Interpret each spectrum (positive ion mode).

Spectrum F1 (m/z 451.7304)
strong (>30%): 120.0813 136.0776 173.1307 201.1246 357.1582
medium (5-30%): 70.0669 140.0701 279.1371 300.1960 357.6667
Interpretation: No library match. No formula scored well. Low-mass fragments fit 120.0813 C8H10N+. Retention time: 4.4 min.

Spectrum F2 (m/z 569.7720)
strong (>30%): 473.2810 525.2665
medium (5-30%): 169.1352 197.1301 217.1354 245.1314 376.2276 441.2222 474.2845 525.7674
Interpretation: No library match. No formula scored well. Retention time: 4.3 min.

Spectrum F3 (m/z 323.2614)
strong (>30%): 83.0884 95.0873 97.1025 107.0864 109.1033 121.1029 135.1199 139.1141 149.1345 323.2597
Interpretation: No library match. No formula scored well. Low-mass fragments fit 107.0864 C8H11+. Retention time: 7.7 min.

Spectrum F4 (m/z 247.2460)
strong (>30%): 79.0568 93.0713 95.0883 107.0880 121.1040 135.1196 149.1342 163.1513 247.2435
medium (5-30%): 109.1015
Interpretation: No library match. No formula scored well. Retention time: 7.7 min.

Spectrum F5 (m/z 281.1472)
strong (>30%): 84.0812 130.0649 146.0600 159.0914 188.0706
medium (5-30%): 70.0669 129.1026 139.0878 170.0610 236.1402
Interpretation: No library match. No formula scored well. Low-mass fragments fit 129.1026 C6H13N2O+, 84.0812 C5H10N+. Retention time: 3.3 min.

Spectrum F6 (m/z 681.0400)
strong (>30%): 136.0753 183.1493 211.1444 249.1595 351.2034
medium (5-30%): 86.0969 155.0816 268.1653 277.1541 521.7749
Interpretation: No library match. No formula scored well. Low-mass fragments fit 86.0969 C5H12N+. Retention time: 4.2 min.

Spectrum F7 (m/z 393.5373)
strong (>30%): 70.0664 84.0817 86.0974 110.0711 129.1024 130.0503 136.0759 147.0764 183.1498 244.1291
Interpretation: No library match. No formula scored well. Low-mass fragments fit 147.0764 C5H11N2O3+, 136.0759 C8H10NO+, 130.0503 C5H8NO3+, 129.1024 C6H13N2O+, 84.0817 C5H10N+. Retention time: 3.4 min.

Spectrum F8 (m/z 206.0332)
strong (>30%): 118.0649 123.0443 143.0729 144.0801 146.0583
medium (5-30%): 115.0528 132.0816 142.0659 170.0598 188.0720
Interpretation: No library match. No formula scored well. Retention time: 0.9 min.

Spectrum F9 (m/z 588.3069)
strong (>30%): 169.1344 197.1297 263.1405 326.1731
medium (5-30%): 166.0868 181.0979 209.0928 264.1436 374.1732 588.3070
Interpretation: [M+H]+ of C29H41N5O8; probably CC(C)C(NC(=O)C1CCCN1)C(=O)NC(CCC(=O)O)C(=O)N1CCCC1C(=O)NC(Cc1ccccc1)C(=O)O or a near isomer. Confidence 0.80. Retention time: 3.7 min.
Peak assignments: 588.3070 C29H42N5O8+ (precursor) | 374.1732 C21H26O6+• | 263.1405 C14H19N2O3+ | 209.0928 C10H13N2O3+ | 181.0979 C9H13N2O2+ | 169.1344 C9H17N2O+ | 166.0868 C9H12NO2+
Possible structures for C29H41N5O8 [M+H]+ (probability): 80% CC(C)C(NC(=O)C1CCCN1)C(=O)NC(CCC(=O)O)C(=O)N1CCCC1C(=O)NC(Cc1ccccc1)C(=O)O | 20% none of these

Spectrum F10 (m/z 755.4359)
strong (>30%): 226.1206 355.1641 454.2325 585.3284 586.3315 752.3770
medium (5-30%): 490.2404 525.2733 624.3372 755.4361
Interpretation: Ion C34H59N8O11+, likely [M+H]+ of C34H58N8O11; structure open. Confidence 0.88. Retention time: 4.0 min.
Peak assignments: 755.4361 C34H59N8O11+ (precursor) | 525.2733 C21H41N4O11+

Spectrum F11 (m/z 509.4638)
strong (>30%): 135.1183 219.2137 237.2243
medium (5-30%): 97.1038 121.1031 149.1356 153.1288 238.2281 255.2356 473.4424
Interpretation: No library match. No formula scored well. Losses from the precursor: 2 H2O to 473.4424. Retention time: 8.4 min.

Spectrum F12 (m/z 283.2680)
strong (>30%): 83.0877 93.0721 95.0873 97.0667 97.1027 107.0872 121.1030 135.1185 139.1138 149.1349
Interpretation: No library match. No formula scored well. Retention time: 7.6 min.

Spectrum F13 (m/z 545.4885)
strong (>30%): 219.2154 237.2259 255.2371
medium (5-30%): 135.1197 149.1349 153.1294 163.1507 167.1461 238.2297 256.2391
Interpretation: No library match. No formula scored well. Retention time: 7.0 min.

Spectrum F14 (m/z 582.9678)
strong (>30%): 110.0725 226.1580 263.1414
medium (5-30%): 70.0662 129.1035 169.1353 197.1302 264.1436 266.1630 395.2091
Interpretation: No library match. No formula scored well. Retention time: 4.1 min.

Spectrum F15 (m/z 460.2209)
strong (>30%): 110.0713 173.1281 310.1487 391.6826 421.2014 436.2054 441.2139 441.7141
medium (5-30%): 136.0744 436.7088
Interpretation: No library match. No formula scored well. Retention time: 4.2 min.

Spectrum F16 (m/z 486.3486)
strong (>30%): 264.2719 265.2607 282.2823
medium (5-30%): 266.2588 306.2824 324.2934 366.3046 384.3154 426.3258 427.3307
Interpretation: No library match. No formula scored well. Losses from the precursor: C2H4O2 to 426.3258, C6H10O5 to 324.2934. Retention time: 8.9 min.

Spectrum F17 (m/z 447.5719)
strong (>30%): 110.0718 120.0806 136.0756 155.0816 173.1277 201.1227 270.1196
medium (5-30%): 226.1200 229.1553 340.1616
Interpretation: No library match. No formula scored well. Low-mass fragments fit 120.0806 C8H10N+. Retention time: 4.3 min.

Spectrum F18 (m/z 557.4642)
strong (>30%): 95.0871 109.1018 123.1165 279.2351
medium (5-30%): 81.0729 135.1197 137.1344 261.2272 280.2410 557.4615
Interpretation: The ion at 279.2351 would be the monomer if this is a proton-bound dimer. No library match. No formula scored well. Low-mass fragments fit 123.1165 C9H15+, 109.1018 C8H13+. Retention time: 8.2 min.

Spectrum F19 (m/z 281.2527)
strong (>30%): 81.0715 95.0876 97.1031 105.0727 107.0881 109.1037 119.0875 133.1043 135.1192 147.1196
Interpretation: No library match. No formula scored well. Retention time: 7.2 min.

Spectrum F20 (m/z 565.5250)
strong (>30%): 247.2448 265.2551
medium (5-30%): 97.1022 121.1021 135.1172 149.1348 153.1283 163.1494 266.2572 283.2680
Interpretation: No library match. No formula scored well. Low-mass fragments fit 135.1172 C10H15+, 121.1021 C9H13+. Retention time: 9.1 min.

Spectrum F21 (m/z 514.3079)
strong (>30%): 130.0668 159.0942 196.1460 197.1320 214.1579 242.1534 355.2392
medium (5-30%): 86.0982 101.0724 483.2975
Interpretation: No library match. No formula scored well. Retention time: 4.6 min.

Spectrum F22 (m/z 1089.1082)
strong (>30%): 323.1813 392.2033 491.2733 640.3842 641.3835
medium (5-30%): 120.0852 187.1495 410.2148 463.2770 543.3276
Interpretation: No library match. No formula scored well. Retention time: 5.2 min.

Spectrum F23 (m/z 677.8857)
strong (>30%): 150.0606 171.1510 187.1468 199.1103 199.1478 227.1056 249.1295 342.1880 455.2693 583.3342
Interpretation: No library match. No formula scored well. Retention time: 4.9 min.

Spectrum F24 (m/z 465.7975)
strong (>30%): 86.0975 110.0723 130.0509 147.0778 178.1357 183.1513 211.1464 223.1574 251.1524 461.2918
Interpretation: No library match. No formula scored well. Retention time: 4.4 min.

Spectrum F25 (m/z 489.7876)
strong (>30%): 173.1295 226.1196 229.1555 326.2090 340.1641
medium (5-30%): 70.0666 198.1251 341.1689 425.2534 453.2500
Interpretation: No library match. No formula scored well. Retention time: 4.2 min.

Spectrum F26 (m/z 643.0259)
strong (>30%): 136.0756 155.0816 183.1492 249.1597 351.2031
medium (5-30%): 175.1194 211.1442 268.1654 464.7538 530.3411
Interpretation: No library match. No formula scored well. Retention time: 4.2 min.

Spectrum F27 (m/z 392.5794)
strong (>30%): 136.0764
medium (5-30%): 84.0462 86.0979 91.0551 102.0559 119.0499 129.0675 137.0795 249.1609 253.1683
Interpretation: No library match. No formula scored well. Low-mass fragments fit 136.0764 C8H10NO+, 102.0559 C4H8NO2+, 91.0551 C7H7+. Retention time: 4.1 min.

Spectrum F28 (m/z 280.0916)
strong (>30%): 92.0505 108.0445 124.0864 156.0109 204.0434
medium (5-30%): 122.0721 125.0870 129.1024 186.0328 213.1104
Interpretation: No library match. No formula scored well. Low-mass fragments fit 129.1024 C6H13N2O+, 124.0864 C6H10N3+. Retention time: 3.0 min.

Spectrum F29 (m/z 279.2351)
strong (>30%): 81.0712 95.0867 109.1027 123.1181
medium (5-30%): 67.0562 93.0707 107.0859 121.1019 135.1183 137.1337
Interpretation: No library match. No formula scored well. Retention time: 8.2 min.

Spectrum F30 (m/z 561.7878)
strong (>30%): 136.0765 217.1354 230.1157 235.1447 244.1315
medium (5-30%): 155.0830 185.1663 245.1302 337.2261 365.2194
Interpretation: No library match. No formula scored well. Low-mass fragments fit 136.0765 C8H10NO+. Retention time: 4.3 min.

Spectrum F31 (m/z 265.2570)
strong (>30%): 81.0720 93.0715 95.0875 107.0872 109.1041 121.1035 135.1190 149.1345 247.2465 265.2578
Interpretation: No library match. No formula scored well. Losses from the precursor: H2O to 247.2465. Retention time: 7.7 min.

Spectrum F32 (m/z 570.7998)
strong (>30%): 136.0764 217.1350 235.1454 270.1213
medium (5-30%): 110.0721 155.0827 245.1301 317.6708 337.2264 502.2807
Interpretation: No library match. No formula scored well. Low-mass fragments fit 136.0764 C8H10NO+. Retention time: 4.0 min.

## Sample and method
Source given for the study: food metagenome
Acquired on: maXis
Material: food and beverage
Extract: ethanol
Method: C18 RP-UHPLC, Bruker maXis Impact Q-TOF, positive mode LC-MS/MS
Project: Global Foodomics dataset 3500
Keywords: food
